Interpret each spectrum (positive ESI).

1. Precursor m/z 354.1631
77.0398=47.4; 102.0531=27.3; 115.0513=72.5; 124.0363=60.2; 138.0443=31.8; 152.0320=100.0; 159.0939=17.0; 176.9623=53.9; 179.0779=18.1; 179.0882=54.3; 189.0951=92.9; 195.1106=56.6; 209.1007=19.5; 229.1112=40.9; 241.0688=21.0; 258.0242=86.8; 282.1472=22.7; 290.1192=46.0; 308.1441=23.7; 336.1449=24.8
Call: Best ion formula, uncertain: C16H24N3O6+. Another ion of the same compound would help confirm this. Retention 454 s.

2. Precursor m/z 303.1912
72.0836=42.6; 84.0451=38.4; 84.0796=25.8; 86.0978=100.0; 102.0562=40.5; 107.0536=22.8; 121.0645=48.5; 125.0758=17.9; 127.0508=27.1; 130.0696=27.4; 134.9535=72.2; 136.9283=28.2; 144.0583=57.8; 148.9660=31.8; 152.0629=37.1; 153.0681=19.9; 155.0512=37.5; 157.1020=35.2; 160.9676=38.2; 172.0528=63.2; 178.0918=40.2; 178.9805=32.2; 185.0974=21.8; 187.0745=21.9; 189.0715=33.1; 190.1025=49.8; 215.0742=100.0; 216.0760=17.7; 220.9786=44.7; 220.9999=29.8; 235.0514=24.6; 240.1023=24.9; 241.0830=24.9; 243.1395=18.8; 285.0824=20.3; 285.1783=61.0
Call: By mass alone: 102.0562 C4H8NO2+, 86.0978 C5H12N+, 84.0451 C4H6NO+. Commonly read as 86.0978 (leucine or isoleucine immonium), 84.0451 (glutamate or glutamine fragment), though other structures fit. Retention 454 s.

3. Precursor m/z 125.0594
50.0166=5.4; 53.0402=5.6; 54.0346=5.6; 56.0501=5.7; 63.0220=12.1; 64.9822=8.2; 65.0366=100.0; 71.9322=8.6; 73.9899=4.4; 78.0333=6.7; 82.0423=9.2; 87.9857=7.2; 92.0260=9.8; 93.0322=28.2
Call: The ion is C7H9O2+. This scan alone may not settle the call. Much of the strong signal is not assigned to this ion. Retention 454 s.

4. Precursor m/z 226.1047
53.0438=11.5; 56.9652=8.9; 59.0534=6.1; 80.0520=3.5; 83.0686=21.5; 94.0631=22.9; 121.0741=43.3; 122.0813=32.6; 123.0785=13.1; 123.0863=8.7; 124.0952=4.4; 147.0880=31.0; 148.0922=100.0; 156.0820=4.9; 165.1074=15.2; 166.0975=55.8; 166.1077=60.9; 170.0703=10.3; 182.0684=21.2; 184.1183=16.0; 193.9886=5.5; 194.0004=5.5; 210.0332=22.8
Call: Precursor loses C5H8O4 to 94.0631. By mass alone: 122.0813 C4H12NO3+. Retention 448 s.

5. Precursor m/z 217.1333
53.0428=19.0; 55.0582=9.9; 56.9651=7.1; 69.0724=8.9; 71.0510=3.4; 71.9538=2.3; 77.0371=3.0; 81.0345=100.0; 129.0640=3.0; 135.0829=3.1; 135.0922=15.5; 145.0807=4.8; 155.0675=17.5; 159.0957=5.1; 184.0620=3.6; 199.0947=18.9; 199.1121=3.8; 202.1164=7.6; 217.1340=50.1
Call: By mass alone: 81.0345 C5H5O+. Tentative formulas, best first: C13H17N2O+ (score 0.14, explains 24%). Retention 454 s.

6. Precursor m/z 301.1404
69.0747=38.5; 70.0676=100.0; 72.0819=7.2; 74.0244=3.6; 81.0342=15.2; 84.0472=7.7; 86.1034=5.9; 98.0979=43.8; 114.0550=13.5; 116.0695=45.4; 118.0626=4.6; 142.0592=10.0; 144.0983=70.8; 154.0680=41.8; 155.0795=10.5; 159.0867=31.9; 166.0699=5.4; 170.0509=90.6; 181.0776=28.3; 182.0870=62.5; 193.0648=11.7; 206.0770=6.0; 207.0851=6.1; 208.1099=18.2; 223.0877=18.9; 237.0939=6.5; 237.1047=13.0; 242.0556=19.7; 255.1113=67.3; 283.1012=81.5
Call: By mass alone: 116.0695 C5H10NO2+, 114.0550 C5H8NO2+, 81.0342 C5H5O+. Retention 448 s.

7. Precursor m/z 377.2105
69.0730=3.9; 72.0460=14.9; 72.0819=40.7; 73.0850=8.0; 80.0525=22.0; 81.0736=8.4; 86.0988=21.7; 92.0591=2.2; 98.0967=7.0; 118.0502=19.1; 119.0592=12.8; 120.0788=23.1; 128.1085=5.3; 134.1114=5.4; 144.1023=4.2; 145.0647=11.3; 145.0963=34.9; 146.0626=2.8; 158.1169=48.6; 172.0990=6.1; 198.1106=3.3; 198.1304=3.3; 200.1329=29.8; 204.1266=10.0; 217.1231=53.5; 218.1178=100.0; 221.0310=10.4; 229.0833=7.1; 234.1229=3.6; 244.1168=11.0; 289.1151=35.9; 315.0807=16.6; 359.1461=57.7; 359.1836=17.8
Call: By mass alone: 145.0963 C6H13N2O2+, 118.0502 C4H8NO3+, 72.0819 C4H10N+. Retention 450 s.

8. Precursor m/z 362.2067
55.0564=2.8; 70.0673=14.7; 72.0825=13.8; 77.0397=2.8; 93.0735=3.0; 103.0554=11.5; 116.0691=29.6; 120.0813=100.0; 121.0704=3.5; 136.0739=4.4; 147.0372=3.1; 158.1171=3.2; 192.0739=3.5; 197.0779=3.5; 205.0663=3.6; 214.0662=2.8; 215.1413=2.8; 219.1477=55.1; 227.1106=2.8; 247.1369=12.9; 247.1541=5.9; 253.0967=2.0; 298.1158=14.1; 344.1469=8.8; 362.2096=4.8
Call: Ion C19H28N3O4+, likely [M+H]+ of C19H27N3O4; structure open. This scan alone may not settle the call. Retention 449 s.
Ranked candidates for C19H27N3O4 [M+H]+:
- Phe-Val-Pro, CC(C)C(NC(=O)C(N)Cc1ccccc1)C(=O)N1CCCC1C(=O)O, p=0.08
- Val-Phe-Pro, CC(C)C(N)C(=O)NC(Cc1ccccc1)C(=O)N1CCCC1C(=O)O, p=0.06
- none of these, p=0.86

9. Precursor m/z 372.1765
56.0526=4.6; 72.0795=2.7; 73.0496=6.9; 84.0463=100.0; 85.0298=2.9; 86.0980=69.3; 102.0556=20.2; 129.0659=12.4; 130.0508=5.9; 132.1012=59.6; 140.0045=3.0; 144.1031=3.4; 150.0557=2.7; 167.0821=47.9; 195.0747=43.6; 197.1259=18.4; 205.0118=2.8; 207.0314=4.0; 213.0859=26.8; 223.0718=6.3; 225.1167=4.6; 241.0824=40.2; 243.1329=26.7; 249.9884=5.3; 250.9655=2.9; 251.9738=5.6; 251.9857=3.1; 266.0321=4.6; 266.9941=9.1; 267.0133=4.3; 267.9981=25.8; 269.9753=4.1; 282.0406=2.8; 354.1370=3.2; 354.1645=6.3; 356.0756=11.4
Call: Precursor loses C5H7NO3 to 243.1329. The ion is C16H26N3O7+. Class: Carboxylic acids and derivatives. Retention 455 s.
Ranked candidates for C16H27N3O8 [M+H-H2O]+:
- Glu-Glu-Leu, CC(C)CC(NC(=O)C(CCC(=O)O)NC(=O)C(N)CCC(=O)O)C(=O)O, p=0.10
- Glu-Glu-Ile, CCC(C)C(NC(=O)C(CCC(=O)O)NC(=O)C(N)CCC(=O)O)C(=O)O, p=0.04
- none of these, p=0.86

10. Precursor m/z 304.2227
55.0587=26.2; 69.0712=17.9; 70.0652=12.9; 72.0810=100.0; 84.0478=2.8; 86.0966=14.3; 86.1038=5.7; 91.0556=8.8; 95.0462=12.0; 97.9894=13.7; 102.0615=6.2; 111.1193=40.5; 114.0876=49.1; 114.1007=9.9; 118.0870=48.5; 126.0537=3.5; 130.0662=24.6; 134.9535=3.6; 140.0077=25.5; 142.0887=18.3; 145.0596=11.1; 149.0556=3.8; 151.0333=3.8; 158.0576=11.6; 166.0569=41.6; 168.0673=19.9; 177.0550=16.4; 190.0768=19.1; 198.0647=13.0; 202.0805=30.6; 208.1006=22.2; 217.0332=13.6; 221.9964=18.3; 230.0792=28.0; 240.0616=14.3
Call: By mass alone: 118.0870 C5H12NO2+, 72.0810 C4H10N+, 69.0712 C5H9+. Retention 452 s.

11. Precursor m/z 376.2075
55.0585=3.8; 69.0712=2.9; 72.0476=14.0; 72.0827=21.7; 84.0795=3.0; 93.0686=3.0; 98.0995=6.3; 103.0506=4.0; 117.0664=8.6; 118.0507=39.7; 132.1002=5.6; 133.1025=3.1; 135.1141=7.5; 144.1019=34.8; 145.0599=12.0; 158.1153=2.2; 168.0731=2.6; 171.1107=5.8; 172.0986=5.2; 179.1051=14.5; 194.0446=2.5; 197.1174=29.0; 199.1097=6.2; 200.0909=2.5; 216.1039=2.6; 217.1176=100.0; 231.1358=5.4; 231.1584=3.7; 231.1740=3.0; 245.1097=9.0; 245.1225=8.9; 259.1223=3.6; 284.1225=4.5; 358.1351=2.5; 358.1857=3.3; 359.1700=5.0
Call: By mass alone: 145.0599 C5H9N2O3+, 118.0507 C4H8NO3+. Retention 451 s.

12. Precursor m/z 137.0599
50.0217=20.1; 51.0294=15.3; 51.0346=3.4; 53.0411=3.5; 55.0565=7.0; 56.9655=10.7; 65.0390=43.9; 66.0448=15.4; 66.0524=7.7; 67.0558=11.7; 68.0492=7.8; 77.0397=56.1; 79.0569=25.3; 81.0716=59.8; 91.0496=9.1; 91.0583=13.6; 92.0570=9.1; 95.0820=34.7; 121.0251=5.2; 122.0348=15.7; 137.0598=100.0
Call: Precursor loses C2H4O2 to 77.0397. Ion C8H9O2+, likely [M+H]+ of C8H8O2; structure open. Retention 452 s.

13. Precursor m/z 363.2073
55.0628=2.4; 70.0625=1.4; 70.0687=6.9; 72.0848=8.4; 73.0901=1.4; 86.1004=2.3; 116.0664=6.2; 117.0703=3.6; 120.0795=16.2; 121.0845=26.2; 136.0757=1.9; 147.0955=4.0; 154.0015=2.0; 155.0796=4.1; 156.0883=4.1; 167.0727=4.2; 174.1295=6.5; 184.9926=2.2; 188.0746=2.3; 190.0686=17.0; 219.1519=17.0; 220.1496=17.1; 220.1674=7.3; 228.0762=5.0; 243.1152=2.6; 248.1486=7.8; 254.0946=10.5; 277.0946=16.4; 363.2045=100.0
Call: Best ion formula, uncertain: C19H28N3O4+. The selected precursor is its M+1 isotope peak. Retention 450 s.

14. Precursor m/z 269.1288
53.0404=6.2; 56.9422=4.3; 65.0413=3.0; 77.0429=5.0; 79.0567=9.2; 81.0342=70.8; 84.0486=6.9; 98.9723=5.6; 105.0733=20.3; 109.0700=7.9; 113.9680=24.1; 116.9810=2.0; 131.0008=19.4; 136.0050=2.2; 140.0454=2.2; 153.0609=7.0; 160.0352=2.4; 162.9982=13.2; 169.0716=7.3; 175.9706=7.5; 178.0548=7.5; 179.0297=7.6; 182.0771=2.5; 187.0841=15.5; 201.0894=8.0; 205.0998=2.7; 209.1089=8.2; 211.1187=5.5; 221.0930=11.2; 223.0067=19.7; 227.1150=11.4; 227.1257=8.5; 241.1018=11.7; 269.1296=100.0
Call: Precursor loses C2H4O2 to 209.1089. Best ion formula, uncertain: C16H17N2O2+. Retention 454 s.

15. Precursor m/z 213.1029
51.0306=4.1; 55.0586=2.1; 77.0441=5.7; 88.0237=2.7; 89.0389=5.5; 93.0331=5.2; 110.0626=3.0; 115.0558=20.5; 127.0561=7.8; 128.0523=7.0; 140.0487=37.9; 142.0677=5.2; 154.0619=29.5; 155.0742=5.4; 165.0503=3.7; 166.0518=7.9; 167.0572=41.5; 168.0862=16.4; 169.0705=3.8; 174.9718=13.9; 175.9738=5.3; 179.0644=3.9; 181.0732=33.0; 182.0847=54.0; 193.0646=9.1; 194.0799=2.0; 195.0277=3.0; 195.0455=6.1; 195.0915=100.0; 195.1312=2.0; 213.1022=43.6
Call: Best ion formula, uncertain: C13H13N2O+. This spectrum alone may not be enough to confirm it. Retention 453 s.
Ranked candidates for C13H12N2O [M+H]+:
- Cordysinin C, CC(O)c1nccc2c1[nH]c1ccccc12, p=0.26
- 2-(9H-beta-Carbolin-1-yl)ethanol, OCCc1nccc2c1[nH]c1ccccc12, p=0.04
- 2-(1H-perimidin-2-yl)ethanol, OCCC1=Nc2cccc3cccc(c23)N1, p=0.03
- 1-(1H-perimidin-2-yl)ethanol, CC(O)C1=Nc2cccc3cccc(c23)N1, p=0.03
- none of these, p=0.64

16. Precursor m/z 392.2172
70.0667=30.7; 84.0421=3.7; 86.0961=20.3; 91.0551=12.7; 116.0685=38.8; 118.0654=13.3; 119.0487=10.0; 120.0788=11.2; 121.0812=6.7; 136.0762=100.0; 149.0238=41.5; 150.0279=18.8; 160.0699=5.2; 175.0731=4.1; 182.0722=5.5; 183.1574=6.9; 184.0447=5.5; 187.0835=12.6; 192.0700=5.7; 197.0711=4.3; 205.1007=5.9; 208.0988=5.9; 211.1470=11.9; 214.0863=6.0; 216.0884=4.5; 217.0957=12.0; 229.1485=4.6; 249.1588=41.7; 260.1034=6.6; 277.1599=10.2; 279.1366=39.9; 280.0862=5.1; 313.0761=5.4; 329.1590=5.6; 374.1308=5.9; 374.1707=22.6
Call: Ion C20H30N3O5+, likely [M+H]+ of C20H29N3O5; structure open. Class: Carboxylic acids and derivatives. Retention 450 s.
Ranked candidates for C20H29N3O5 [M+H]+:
- Leu-Tyr-Pro, CC(C)CC(N)C(=O)NC(Cc1ccc(O)cc1)C(=O)N1CCCC1C(=O)O, p=0.15
- Tyr-Leu-Pro, CC(C)CC(NC(=O)C(N)Cc1ccc(O)cc1)C(=O)N1CCCC1C(=O)O, p=0.13
- Ile-Tyr-Pro, CCC(C)C(N)C(=O)NC(Cc1ccc(O)cc1)C(=O)N1CCCC1C(=O)O, p=0.11
- Tyr-Ile-Pro, CCC(C)C(NC(=O)C(N)Cc1ccc(O)cc1)C(=O)N1CCCC1C(=O)O, p=0.10
- none of these, p=0.51

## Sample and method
Source given for the study: vinegar
MS platform: Agilent 5977B,  TripleTOF5600
Material: commercial vinegar
Title: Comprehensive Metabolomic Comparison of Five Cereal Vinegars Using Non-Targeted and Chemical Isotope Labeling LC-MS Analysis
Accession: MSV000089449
